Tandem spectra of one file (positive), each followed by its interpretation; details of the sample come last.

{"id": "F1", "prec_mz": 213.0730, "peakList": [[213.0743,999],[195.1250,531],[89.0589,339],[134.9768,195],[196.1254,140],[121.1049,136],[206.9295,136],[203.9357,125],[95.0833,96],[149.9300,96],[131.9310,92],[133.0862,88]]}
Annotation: By mass alone: 133.0862 C6H13O3+, 89.0589 C4H9O2+. Eluted at 680 s.

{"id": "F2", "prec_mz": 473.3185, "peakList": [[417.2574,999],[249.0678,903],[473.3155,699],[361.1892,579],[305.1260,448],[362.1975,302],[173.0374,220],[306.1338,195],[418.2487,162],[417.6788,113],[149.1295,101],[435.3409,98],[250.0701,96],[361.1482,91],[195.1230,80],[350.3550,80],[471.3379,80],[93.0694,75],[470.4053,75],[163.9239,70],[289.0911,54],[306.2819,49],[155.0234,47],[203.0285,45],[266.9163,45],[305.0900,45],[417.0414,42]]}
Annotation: Mass differences fit C4H8 to 417.2574. By mass alone: 93.0694 C7H9+. Eluted at 432 s.

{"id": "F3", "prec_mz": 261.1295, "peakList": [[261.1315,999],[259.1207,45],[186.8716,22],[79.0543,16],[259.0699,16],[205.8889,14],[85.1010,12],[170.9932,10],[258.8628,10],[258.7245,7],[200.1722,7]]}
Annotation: By mass alone: 85.1010 C6H13+, 79.0543 C6H7+. Eluted at 319 s.

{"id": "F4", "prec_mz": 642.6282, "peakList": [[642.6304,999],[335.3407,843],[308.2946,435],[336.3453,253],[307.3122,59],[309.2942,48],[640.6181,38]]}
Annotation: Likely formula C42H80N3O ([M]+, ion C42H80N3O+). This scan alone may not settle the call. Eluted at 535 s.
Ranked candidates for C42H80N3O [M]+: CCCCCCCCC=CCCCCCCCC(=O)NCC[N+]1(CC)CCN=C1CCCCCCCC=CCCCCCCCC: 27% | CCCCCCCCC=CCCCCCCCC(=O)NCC[N+]1=C(CCCCCCCC=CCCCCCCCC)N(CC)CC1: 8% | other: 65%
Peak assignments: 642.6304: C42H80N3O+ (precursor) | 335.3407: C22H43N2+ | 308.2946: C20H38NO+ | 307.3122: C20H39N2+

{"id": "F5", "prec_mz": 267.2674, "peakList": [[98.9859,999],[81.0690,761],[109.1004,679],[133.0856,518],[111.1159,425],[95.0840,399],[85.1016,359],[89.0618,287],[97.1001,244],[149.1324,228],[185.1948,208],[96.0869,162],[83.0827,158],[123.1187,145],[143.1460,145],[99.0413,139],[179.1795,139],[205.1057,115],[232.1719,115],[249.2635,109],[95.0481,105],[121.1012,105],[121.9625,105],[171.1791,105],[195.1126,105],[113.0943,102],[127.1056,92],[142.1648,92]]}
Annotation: Composition C18H35O+; not identified further. Some main peaks are unassigned, so the spectrum may be mixed. Eluted at 366 s.

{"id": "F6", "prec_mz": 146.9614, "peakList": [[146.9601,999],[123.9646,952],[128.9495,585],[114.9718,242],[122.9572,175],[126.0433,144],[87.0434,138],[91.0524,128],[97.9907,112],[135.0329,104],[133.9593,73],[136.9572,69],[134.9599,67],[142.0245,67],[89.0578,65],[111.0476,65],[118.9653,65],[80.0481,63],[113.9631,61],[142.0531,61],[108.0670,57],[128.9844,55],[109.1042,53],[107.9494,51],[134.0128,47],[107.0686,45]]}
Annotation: Mass differences fit H2O to 128.9495. Eluted at 679 s.

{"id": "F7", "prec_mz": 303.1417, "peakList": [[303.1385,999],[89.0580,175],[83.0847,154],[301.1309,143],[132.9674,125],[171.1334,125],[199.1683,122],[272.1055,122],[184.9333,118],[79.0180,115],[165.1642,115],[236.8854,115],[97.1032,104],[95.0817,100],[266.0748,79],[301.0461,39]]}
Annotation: By mass alone: 165.1642 C12H21+, 83.0847 C6H11+, 79.0180 C5H3O+. Eluted at 328 s.

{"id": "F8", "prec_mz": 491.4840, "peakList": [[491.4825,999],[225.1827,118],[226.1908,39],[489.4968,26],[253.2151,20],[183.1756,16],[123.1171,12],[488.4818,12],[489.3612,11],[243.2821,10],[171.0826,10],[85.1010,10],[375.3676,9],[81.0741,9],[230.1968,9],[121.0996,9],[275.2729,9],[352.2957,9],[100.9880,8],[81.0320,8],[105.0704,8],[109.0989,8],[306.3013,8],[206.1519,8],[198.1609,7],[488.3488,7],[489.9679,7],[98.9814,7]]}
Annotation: By mass alone: 123.1171 C9H15+, 105.0704 C8H9+, 85.1010 C6H13+. Eluted at 556 s.

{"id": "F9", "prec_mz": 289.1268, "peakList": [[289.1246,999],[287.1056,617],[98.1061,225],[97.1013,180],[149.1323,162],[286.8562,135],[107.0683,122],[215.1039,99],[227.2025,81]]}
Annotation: By mass alone: 149.1323 C11H17+, 97.1013 C7H13+. Eluted at 722 s.

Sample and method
Acquired on: maXis
Run type: blank
Method: RP C18 LC-MS/MS positive, maXis qTOF
Dataset: AMG 500 antibiotics 09222016
MassIVE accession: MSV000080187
